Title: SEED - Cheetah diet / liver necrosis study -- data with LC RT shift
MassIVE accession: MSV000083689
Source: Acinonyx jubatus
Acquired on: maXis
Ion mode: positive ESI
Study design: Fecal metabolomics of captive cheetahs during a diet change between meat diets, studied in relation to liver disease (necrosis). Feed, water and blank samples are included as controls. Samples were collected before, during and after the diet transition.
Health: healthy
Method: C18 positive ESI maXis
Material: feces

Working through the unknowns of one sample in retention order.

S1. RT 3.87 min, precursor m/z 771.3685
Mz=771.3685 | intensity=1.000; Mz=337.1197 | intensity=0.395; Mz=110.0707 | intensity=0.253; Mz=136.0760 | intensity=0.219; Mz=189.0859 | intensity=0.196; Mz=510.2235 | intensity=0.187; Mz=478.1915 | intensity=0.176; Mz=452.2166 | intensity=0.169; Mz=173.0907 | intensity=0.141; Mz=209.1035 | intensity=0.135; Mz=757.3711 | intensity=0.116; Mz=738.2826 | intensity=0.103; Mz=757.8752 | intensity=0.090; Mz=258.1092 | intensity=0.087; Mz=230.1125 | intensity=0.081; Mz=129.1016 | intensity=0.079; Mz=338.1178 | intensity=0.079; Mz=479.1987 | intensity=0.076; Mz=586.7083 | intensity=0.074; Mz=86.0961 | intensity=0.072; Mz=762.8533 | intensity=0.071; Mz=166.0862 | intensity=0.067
Fragments with one fitting formula: 136.0760 C8H10NO+, 110.0707 C5H8N3+, 86.0961 C5H12N+. No confident formula. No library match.

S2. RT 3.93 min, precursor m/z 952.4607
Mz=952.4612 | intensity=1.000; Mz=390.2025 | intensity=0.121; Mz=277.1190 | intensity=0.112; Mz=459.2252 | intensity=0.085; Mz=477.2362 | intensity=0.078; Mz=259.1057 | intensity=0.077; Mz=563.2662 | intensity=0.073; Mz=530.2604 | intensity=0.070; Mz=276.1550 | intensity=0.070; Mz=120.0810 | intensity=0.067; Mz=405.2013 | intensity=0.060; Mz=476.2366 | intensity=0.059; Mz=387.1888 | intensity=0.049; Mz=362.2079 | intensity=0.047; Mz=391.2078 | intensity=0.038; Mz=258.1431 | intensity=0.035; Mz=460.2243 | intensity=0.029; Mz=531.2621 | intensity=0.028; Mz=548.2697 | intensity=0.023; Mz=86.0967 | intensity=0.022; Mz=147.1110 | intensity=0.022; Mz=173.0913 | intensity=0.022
Ion formula probably C42H66N9O16+. (p = 0.66).
Peak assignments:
  m/z 86.0967 C5H12N+
  m/z 120.0810 C8H10N+
  m/z 173.0913 C7H13N2O3+
  m/z 259.1057 C10H11N8O+
  m/z 276.1550 C11H22N3O5+
  m/z 952.4612 C42H66N9O16+ precursor

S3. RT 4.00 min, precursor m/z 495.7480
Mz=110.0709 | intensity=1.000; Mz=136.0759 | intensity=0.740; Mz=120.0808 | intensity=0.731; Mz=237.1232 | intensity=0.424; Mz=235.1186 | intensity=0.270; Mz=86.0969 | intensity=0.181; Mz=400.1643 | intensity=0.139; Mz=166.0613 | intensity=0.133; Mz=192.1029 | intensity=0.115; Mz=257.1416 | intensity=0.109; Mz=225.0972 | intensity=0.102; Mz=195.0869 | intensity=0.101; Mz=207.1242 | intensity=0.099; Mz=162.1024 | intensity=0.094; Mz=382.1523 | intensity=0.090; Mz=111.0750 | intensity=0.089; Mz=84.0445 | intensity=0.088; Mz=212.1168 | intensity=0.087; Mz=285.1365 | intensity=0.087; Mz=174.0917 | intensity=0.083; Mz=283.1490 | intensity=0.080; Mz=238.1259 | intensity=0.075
Fragments with one fitting formula: 162.1024 C9H12N3+, 136.0759 C8H10NO+, 120.0808 C8H10N+, 110.0709 C5H8N3+, 86.0969 C5H12N+, 84.0445 C4H6NO+. No confident formula. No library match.

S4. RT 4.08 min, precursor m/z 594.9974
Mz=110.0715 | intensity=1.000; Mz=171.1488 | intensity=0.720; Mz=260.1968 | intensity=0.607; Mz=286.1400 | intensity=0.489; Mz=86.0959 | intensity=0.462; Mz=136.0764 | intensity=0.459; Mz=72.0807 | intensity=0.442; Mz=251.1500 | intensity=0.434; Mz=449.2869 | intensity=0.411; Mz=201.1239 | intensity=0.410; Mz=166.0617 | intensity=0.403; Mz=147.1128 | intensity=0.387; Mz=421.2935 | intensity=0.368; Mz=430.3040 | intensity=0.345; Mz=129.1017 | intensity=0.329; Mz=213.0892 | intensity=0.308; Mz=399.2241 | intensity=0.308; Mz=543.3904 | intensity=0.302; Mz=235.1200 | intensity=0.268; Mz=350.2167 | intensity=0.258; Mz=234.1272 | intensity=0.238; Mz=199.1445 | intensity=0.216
Fragments with one fitting formula: 147.1128 C6H15N2O2+, 136.0764 C8H10NO+, 110.0715 C5H8N3+, 86.0959 C5H12N+, 72.0807 C4H10N+. No confident formula. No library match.

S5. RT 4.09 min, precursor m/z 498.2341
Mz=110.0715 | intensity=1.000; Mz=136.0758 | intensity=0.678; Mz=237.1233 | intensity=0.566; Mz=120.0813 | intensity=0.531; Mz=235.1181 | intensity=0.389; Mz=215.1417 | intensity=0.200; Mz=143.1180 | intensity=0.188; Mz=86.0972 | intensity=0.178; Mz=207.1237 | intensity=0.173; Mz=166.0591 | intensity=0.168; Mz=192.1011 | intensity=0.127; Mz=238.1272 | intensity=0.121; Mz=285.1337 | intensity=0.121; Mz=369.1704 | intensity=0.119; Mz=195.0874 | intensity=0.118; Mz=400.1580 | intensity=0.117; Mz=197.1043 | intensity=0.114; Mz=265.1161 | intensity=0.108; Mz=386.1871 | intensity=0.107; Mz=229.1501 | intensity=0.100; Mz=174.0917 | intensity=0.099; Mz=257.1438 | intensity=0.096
Fragments with one fitting formula: 143.1180 C7H15N2O+, 136.0758 C8H10NO+, 120.0813 C8H10N+, 110.0715 C5H8N3+, 86.0972 C5H12N+. No confident formula. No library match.

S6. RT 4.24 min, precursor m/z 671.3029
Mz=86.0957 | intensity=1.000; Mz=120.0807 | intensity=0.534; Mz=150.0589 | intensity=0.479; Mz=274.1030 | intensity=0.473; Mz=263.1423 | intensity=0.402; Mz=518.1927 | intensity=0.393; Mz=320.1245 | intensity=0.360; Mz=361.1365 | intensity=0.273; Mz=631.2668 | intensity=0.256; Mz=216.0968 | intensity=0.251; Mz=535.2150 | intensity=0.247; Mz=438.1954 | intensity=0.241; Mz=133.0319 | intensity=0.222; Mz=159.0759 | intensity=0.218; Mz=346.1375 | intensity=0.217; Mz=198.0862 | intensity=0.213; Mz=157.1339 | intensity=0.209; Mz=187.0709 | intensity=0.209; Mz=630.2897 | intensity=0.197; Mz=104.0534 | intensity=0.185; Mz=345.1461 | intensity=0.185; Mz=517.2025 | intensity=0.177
Fragments with one fitting formula: 159.0759 C6H11N2O3+, 157.1339 C8H17N2O+, 120.0807 C8H10N+. No confident formula. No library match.

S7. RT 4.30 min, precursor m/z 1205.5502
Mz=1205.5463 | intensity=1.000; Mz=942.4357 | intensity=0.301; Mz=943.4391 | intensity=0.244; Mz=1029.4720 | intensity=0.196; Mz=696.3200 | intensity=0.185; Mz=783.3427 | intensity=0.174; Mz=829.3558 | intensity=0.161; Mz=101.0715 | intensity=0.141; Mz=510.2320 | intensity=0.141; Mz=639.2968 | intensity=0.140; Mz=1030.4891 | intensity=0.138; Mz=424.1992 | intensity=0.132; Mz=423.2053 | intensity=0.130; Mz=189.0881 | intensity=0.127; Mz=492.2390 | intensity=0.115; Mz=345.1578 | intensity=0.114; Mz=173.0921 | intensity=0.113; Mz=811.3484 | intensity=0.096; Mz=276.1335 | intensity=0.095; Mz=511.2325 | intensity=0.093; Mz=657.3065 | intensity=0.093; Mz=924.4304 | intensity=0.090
Fragments with one fitting formula: 173.0921 C7H13N2O3+, 101.0715 C4H9N2O+. No confident formula. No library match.

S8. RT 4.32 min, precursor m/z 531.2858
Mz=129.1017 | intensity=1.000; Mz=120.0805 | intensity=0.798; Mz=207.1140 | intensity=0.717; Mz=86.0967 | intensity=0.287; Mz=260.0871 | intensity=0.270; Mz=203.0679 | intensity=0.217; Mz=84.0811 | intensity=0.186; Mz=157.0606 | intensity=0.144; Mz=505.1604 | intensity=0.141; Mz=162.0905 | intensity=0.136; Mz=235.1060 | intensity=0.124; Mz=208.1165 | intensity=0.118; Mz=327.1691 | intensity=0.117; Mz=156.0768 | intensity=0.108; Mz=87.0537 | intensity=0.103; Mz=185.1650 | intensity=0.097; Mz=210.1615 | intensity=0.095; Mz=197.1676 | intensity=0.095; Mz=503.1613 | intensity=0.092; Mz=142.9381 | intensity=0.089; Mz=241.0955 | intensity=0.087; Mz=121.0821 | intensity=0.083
Fragments with one fitting formula: 157.0606 C6H9N2O3+, 156.0768 C6H10N3O2+, 120.0805 C8H10N+, 86.0967 C5H12N+, 84.0811 C5H10N+. No confident formula. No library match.

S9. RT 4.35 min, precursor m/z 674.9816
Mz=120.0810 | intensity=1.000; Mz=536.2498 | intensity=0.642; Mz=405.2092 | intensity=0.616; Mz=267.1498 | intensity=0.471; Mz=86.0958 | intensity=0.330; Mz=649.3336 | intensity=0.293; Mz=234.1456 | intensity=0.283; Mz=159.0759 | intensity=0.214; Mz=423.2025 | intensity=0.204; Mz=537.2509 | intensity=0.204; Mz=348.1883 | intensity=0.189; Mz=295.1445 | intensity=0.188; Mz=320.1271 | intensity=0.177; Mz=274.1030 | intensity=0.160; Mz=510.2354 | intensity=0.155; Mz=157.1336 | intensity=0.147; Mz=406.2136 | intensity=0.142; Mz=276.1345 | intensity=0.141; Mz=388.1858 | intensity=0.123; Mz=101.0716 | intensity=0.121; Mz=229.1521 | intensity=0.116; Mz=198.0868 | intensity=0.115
Fragments with one fitting formula: 159.0759 C6H11N2O3+, 157.1336 C8H17N2O+, 120.0810 C8H10N+, 101.0716 C4H9N2O+, 86.0958 C5H12N+. No confident formula. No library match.

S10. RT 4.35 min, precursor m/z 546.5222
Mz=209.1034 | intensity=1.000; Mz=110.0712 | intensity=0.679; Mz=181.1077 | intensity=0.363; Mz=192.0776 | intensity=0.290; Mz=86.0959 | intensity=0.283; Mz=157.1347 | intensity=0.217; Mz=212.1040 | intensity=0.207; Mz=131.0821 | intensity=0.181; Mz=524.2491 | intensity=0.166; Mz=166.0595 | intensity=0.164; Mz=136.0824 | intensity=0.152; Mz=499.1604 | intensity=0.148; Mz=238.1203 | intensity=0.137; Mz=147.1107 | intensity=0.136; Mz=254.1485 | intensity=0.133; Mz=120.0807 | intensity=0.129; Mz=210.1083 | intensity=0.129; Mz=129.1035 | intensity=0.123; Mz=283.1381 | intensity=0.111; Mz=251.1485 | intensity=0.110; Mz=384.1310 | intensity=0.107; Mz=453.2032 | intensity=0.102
Fragments with one fitting formula: 120.0807 C8H10N+, 110.0712 C5H8N3+, 86.0959 C5H12N+. No confident formula. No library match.

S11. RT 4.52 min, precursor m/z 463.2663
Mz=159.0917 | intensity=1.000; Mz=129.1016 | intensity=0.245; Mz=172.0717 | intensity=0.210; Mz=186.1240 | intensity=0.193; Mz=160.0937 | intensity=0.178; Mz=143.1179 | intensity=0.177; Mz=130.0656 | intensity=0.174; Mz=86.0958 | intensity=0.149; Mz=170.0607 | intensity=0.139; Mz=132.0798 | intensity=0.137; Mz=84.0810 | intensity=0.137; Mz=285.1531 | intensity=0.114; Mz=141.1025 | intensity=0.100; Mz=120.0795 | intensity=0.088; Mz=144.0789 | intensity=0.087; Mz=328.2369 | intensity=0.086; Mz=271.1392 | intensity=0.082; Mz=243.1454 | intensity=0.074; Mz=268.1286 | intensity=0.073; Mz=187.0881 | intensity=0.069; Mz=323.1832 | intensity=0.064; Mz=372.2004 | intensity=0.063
Fragments with one fitting formula: 172.0717 C6H10N3O3+, 159.0917 C10H11N2+, 143.1179 C7H15N2O+, 141.1025 C7H13N2O+, 130.0656 C9H8N+, 86.0958 C5H12N+, 84.0810 C5H10N+. No confident formula. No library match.

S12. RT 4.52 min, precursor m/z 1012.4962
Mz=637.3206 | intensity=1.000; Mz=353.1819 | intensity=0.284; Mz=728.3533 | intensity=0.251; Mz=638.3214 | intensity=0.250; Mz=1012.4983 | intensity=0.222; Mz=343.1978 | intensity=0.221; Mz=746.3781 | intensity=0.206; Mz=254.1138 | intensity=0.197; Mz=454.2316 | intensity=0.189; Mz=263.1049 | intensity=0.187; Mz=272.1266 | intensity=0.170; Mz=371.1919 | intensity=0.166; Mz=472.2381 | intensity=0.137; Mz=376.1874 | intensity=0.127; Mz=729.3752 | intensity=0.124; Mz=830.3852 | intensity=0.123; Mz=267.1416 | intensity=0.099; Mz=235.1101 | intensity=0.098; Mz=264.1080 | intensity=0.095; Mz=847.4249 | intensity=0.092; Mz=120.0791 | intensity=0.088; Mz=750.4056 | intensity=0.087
C48H70N9O15+; most likely C48H69N9O15 as [M+H]+. No structure assigned. (p = 0.80).
Peak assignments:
  m/z 267.1416 C7H19N6O5+
  m/z 1012.4983 C48H70N9O15+ precursor

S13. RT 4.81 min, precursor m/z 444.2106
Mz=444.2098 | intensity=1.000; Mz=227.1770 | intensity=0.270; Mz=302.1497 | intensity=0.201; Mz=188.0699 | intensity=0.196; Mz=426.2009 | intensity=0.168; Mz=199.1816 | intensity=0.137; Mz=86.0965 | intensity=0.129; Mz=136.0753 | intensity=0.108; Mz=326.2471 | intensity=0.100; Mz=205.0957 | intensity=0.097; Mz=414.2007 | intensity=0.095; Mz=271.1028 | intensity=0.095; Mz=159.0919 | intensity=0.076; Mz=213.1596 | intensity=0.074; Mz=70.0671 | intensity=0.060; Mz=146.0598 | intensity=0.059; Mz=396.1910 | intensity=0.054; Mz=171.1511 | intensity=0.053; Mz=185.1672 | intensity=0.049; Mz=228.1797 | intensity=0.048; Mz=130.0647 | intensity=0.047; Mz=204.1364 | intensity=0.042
Mass differences fit H2O to 426.2009, CH2O to 414.2007. Fragments with one fitting formula: 159.0919 C10H11N2+, 130.0647 C9H8N+, 86.0965 C5H12N+. Formula candidates: C21H31N3NaO6+ (75% of fragment height). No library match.

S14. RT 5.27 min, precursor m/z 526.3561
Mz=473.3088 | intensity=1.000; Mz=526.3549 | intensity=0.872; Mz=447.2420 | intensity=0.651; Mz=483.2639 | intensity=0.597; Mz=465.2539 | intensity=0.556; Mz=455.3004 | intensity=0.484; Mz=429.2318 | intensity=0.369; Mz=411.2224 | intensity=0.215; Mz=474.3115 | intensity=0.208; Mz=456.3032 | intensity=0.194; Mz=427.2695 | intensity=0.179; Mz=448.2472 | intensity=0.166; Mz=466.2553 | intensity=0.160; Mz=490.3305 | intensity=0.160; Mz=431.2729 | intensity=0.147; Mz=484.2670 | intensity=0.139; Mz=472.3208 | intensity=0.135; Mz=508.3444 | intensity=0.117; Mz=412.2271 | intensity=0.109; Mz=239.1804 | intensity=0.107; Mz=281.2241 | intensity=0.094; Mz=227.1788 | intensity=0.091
Ion formula probably C29H52NO5S+. This scan alone may not settle the call.
